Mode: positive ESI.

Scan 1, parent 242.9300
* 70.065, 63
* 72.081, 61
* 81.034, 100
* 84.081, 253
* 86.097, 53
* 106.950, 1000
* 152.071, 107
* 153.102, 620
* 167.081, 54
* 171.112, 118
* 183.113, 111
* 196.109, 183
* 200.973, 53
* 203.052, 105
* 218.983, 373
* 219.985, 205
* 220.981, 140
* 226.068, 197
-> Unknown. tR 0.3 min.

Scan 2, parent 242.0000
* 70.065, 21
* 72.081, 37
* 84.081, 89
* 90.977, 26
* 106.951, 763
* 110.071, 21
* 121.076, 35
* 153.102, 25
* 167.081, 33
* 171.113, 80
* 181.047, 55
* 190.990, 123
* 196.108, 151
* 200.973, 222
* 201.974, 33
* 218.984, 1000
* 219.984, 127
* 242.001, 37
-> Likely inorganic or metal-containing ion. A better scan would help confirm this. tR 0.2 min.

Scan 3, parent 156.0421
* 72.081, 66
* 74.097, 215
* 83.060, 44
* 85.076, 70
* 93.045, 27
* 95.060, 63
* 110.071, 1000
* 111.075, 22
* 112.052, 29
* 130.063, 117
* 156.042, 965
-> Likely inorganic or metal-containing ion. A better scan would help confirm this. tR 0.2 min.

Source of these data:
Sample origin: Rattus
MS platform: Q Exactive
Preparation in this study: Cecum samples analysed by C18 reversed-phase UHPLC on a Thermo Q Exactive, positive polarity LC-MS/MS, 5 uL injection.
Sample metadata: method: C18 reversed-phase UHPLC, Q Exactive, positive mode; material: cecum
Dataset: SEED - Rat Cecum
